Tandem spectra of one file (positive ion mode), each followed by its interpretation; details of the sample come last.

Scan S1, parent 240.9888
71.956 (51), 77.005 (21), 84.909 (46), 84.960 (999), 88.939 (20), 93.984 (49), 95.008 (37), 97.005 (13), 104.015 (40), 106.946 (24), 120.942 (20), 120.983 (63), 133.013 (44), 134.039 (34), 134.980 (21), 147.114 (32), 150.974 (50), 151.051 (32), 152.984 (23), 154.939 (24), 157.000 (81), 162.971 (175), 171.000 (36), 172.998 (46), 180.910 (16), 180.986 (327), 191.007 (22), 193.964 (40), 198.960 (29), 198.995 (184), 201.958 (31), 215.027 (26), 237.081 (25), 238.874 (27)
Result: Likely inorganic or metal-containing ion. Confidence 0.80. Eluted at 2.6 min.

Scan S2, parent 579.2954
144.834 (77), 179.036 (106, C9H7O4+), 260.190 (142), 280.953 (63), 301.145 (999), 477.234 (74, C29H33O6+ (C3H11NaO2 lost)), 519.950 (73), 537.906 (60), 546.168 (46)
Result: Tentatively Butyl isobutyl phthalate, CCCCOC(=O)c1ccccc1C(=O)OCC(C)C or a related isomer (C16H22O4, [2M+Na]+). Likely class: Benzene and substituted derivatives. This ion alone may not settle the call. Confidence 0.51. Eluted at 4.2 min.

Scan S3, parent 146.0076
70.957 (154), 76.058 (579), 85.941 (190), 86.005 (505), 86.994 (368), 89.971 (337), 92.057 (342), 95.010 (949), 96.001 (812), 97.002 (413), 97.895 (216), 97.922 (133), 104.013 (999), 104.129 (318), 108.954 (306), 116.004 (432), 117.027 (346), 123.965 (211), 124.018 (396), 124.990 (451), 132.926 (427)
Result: Likely inorganic or metal-containing ion. A better scan would help confirm this. Confidence 0.71. Eluted at 2.7 min.

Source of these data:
MS platform: Maxis II HD Bruker q-TOF
Run details: run type: blank
Dataset: NIH NPAC ACONN Natural Products 2179 Standards analyzed by untargeted LC-MS/MS in positive ion mode part 2
